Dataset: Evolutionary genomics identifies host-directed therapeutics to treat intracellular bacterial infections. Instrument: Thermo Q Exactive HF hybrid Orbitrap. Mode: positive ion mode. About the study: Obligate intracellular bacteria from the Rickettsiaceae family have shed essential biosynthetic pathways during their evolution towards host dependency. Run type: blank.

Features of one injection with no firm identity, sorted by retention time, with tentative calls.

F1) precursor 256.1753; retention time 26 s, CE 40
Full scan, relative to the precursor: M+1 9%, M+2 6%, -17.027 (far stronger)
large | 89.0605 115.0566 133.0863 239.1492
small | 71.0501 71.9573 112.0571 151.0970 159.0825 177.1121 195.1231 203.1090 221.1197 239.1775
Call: [M+NH4]+ of C10H22O6, probably pentaethylene glycol, OCCOCCOCCOCCOCCO. Class: Organooxygen compounds. This ion alone may not settle the call.
Peaks: 151.0970: C6H15O4+ (*OCCOCCOCCO); 133.0863: C6H13O3+ (*CCOCCOCCO); 89.0605: C4H9O2+ (*CCOCCO); 71.0501: C4H7O+

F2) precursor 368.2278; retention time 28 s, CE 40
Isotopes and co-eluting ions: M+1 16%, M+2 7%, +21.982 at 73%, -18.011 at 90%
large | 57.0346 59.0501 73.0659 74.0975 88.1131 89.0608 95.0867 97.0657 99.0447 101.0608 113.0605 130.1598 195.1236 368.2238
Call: Ion formula probably C16H34NO8+. This ion alone may not settle the call.
Peaks: 195.1236: C8H19O5+; 130.1598: C8H20N+; 113.0605: C6H9O2+; 101.0608: C5H9O2+; 99.0447: C5H7O2+; 97.0657: C6H9O+; 95.0867: C7H11+; 89.0608: C4H9O2+; 88.1131: C5H14N+; 74.0975: C4H12N+; 73.0659: C4H9O+; 59.0501: C3H7O+; 57.0346: C3H5O+

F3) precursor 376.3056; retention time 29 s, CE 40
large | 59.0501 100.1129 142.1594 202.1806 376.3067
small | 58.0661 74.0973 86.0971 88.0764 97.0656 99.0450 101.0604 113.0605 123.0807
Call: Ion formula probably C20H42NO5+. The spectrum may be mixed.
Peaks: 376.3067: C20H42NO5+ (precursor); 202.1806: C11H24NO2+; 142.1594: C9H20N+; 123.0807: C8H11O+; 113.0605: C6H9O2+; 101.0604: C5H9O2+; 100.1129: C6H14N+; 99.0450: C5H7O2+; 97.0656: C6H9O+; 88.0764: C4H10NO+; 86.0971: C5H12N+; 74.0973: C4H12N+; 59.0501: C3H7O+; 58.0661: C3H8N+
